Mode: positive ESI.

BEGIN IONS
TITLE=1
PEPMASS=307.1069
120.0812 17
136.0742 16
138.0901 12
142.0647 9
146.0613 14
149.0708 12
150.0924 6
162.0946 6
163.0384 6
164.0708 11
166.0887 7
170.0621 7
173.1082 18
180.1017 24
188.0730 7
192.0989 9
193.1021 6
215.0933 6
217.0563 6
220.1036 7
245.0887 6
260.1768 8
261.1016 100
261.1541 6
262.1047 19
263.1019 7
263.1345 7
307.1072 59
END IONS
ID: Tentative composition C18H15N2O3+. (p = 0.66). It comes off at 4.0 min.
Peak formulas, by exact mass: m/z 120.0812 C8H10N+ loss of C10H5NO3; m/z 142.0647 C10H8N+ loss of C8H7NO3; m/z 149.0708 C8H9N2O+ loss of C10H6O2; m/z 163.0384 C9H7O3+ loss of C9H8N2; m/z 164.0708 C9H10NO2+ loss of C9H5NO; m/z 193.1021 C15H13+ loss of C3H2N2O3; m/z 261.1016 C17H13N2O+ loss of CH2O2; m/z 307.1072 precursor

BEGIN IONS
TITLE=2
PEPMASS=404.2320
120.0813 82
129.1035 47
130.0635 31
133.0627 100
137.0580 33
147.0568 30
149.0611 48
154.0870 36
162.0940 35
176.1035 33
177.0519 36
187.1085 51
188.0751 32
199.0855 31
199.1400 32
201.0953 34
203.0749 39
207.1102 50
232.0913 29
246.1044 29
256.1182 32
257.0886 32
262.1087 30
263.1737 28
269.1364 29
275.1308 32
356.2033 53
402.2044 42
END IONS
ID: Fragments with one fitting formula: 154.0870 C8H12NO2+, 120.0813 C8H10N+. Commonly read as 120.0813 (phenylalanine immonium), though other structures fit. No formula scored well. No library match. It comes off at 4.0 min.

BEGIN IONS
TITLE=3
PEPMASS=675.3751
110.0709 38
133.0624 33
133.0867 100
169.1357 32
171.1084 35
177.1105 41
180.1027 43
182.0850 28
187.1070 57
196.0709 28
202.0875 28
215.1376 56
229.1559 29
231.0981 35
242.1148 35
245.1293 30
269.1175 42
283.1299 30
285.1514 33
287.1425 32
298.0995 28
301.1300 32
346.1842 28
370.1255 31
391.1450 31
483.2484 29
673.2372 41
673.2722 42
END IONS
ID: Tentative composition C30H59O16+. This ion alone may not settle the call. Much of the strong signal is not assigned to this ion. It comes off at 4.0 min.

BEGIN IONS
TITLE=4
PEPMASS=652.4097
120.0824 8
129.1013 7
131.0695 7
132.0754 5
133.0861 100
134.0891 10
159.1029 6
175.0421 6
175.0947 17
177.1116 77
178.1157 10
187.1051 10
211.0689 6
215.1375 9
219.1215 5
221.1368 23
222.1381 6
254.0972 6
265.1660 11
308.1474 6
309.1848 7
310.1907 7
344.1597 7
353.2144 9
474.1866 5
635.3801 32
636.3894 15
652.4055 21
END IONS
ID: Tentatively HO-PEG14-OH, OCCOCCOCCOCCOCCOCCOCCOCCOCCOCCOCCOCCOCCOCCO (C28H58O15, [M+NH4]+). Likely class: Organooxygen compounds. (p = 0.50). It comes off at 4.0 min.
Ranked candidates for C28H58O15 [M+NH4]+: HO-PEG14-OH, OCCOCCOCCOCCOCCOCCOCCOCCOCCOCCOCCOCCOCCOCCO 0.50; not listed 0.50
Peak formulas, by exact mass: m/z 131.0695 C6H11O3+; m/z 133.0861 C6H13O3+; m/z 177.1116 C8H17O4+; m/z 219.1215 C10H19O5+; m/z 254.0972 C19H12N+; m/z 265.1660 C12H25O6+; m/z 309.1848 C21H25O2+; m/z 652.4055 precursor

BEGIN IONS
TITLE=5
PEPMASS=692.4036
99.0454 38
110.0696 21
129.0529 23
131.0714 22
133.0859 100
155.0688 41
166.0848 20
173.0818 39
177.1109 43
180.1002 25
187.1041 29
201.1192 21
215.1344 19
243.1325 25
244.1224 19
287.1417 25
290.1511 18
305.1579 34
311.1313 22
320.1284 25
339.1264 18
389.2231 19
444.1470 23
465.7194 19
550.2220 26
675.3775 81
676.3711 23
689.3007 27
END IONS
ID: Composition C30H62NO16+; not identified further. A better scan would help confirm this. It comes off at 4.0 min.

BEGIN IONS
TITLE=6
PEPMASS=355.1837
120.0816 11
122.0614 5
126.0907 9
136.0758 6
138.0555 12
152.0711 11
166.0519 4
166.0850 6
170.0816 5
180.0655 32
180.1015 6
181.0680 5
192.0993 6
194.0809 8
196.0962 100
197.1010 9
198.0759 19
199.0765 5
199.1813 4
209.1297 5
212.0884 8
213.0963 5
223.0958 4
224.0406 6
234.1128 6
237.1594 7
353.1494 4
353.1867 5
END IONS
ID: Tentative composition C17H27N2O6+. A better scan would help confirm this. (p = 0.67). It comes off at 4.0 min.
Peak formulas, by exact mass: m/z 120.0816 C8H10N+; m/z 126.0907 C7H12NO+; m/z 136.0758 C8H10NO+; m/z 138.0555 C7H8NO2+; m/z 152.0711 C8H10NO2+; m/z 170.0816 C8H12NO3+ loss of C9H15NO3; m/z 180.0655 C9H10NO3+ loss of C8H17NO3; m/z 180.1015 C10H14NO2+ loss of C7H13NO4; m/z 194.0809 C10H12NO3+ loss of C7H15NO3; m/z 196.0962 C10H14NO3+ loss of C7H13NO3; m/z 198.0759 C9H12NO4+ loss of C8H15NO2; m/z 199.1813 C11H23N2O+ loss of C6H4O5; m/z 209.1297 C11H17N2O2+ loss of C6H10O4; m/z 223.0958 C12H15O4+ loss of C5H12N2O2; m/z 234.1128 C13H16NO3+ loss of C4H11NO3; m/z 237.1594 C13H21N2O2+ loss of C4H6O4

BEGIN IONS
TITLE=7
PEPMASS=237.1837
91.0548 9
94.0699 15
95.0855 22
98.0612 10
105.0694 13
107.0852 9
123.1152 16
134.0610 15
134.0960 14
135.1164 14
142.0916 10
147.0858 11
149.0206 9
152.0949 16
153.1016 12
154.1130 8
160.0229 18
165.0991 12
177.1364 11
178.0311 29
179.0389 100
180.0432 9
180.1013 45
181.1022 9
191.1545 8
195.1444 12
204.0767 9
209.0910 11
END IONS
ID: Tentative composition C15H25O2+. Much of the strong signal is not assigned to this ion. It comes off at 4.1 min.

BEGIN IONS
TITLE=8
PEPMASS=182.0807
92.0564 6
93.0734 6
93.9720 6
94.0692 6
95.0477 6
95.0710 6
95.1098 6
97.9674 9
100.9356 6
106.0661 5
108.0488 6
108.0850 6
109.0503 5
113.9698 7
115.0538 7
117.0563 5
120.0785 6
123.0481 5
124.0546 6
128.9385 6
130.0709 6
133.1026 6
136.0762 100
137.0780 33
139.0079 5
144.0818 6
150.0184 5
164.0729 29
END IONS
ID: Likely formula C9H11NO3 ([M+H]+, ion C9H12NO3+). (p = 0.90). It comes off at 4.1 min.
Peak formulas, by exact mass: m/z 106.0661 C7H8N+ loss of C2H4O3; m/z 136.0762 C8H10NO+ loss of CH2O2

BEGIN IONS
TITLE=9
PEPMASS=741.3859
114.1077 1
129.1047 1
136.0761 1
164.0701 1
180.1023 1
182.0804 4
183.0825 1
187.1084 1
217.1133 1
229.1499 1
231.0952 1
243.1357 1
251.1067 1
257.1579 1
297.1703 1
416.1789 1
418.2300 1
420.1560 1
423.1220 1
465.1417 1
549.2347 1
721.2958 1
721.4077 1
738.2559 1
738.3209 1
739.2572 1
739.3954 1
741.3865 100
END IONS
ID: Tentative composition C32H62NaO17+. This ion alone may not settle the call. It comes off at 4.1 min.

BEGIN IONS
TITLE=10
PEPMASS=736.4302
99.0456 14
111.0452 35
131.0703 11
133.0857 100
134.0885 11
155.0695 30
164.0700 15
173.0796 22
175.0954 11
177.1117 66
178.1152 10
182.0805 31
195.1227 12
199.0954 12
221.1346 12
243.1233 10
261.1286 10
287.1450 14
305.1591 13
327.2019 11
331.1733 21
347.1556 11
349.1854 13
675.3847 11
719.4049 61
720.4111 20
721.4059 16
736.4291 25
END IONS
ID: Tentative composition C32H66NO17+. (p = 0.56). It comes off at 4.1 min.
Peak formulas, by exact mass: m/z 131.0703 C6H11O3+; m/z 133.0857 C6H13O3+; m/z 155.0695 C8H11O3+; m/z 164.0700 C9H10NO2+; m/z 175.0954 C8H15O4+; m/z 177.1117 C8H17O4+; m/z 182.0805 C9H12NO3+; m/z 195.1227 C8H19O5+; m/z 199.0954 C10H15O4+; m/z 243.1233 C12H19O5+; m/z 261.1286 C19H17O+; m/z 287.1450 C21H19O+; m/z 305.1591 C14H25O7+; m/z 327.2019 C14H31O8+; m/z 331.1733 C16H27O7+; m/z 347.1556 C12H27O11+; m/z 349.1854 C16H29O8+; m/z 719.4049 C32H63O17+ loss of NH3; m/z 736.4291 precursor

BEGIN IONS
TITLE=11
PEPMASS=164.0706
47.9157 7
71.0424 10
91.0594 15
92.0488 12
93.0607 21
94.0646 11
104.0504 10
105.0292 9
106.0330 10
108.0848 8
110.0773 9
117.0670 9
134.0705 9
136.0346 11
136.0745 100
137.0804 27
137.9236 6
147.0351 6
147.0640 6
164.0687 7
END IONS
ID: Likely formula C9H9NO2 ([M+H]+, ion C9H10NO2+). It comes off at 4.1 min.

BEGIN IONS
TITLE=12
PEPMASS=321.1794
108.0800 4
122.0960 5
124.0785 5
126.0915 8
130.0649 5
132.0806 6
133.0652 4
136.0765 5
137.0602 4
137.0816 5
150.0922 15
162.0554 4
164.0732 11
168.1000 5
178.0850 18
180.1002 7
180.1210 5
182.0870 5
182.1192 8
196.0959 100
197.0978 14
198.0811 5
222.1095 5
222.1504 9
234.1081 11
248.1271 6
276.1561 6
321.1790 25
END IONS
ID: Likely formula C17H24N2O4 ([M+H]+, ion C17H25N2O4+). (p = 0.78). It comes off at 4.1 min.
Peak formulas, by exact mass: m/z 108.0800 C7H10N+; m/z 122.0960 C8H12N+ loss of C9H13NO4; m/z 126.0915 C7H12NO+ loss of C10H13NO3; m/z 130.0649 C9H8N+ loss of C8H17NO4; m/z 132.0806 C9H10N+ loss of C8H15NO4; m/z 133.0652 C9H9O+ loss of C8H16N2O3; m/z 136.0765 C8H10NO+ loss of C9H15NO3; m/z 137.0602 C8H9O2+ loss of C9H16N2O2; m/z 137.0816 C5H13O4+ loss of C12H12N2; m/z 150.0922 C9H12NO+ loss of C8H13NO3; m/z 162.0554 C9H8NO2+ loss of C8H17NO2; m/z 196.0959 C10H14NO3+ loss of C7H11NO; m/z 222.1504 C13H20NO2+ loss of C4H5NO2; m/z 248.1271 C14H18NO3+ loss of C3H7NO; m/z 321.1790 precursor

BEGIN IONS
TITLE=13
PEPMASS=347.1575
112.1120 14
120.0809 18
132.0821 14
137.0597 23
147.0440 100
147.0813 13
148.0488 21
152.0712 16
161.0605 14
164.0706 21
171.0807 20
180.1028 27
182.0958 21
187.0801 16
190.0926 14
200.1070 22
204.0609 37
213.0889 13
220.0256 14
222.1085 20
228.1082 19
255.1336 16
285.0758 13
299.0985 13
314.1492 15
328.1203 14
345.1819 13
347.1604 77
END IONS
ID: Fragments with one fitting formula: 152.0712 C8H10NO2+, 120.0809 C8H10N+, 112.1120 C7H14N+. Commonly read as 120.0809 (phenylalanine immonium), though other structures fit. No formula scored well. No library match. It comes off at 4.1 min.

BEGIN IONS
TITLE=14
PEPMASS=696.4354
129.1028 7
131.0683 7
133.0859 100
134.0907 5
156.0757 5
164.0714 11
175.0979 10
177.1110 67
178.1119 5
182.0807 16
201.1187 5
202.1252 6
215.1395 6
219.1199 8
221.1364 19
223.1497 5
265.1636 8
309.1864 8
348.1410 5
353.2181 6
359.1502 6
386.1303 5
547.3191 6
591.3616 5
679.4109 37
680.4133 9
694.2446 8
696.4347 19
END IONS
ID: C30H62O16, seen as [M+NH4]+; assigned to HO-PEG15-OH, OCCOCCOCCOCCOCCOCCOCCOCCOCCOCCOCCOCCOCCOCCOCCO. A better scan would help confirm this. (p = 0.93). It comes off at 4.1 min.
Ranked candidates for C30H62O16 [M+NH4]+: HO-PEG15-OH, OCCOCCOCCOCCOCCOCCOCCOCCOCCOCCOCCOCCOCCOCCOCCO 0.93; not listed 0.07
Peak formulas, by exact mass: m/z 133.0859 C6H13O3+; m/z 164.0714 C9H10NO2+; m/z 182.0807 C9H12NO3+; m/z 265.1636 C12H25O6+; m/z 309.1864 C21H25O2+; m/z 353.2181 C16H33O8+; m/z 359.1502 C20H23O6+; m/z 679.4109 C30H63O16+ loss of NH3; m/z 696.4347 precursor

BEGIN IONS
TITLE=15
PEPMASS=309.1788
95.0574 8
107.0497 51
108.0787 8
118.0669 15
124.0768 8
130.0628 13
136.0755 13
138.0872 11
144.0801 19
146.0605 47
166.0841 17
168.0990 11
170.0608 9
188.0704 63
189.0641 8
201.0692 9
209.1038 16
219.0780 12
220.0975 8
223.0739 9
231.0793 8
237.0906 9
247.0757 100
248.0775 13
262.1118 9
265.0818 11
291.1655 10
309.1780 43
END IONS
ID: Tentative composition C16H25N2O4+. A better scan would help confirm this. Much of the strong signal is not assigned to this ion. It comes off at 4.2 min.

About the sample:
Species: Homo sapiens
Acquired on: maXis
Study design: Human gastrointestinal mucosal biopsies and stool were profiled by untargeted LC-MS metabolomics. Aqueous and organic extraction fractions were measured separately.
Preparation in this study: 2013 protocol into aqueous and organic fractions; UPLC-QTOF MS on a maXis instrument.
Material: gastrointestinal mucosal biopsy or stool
Method: aqueous extract, maXis
Title: Human dataset
MassIVE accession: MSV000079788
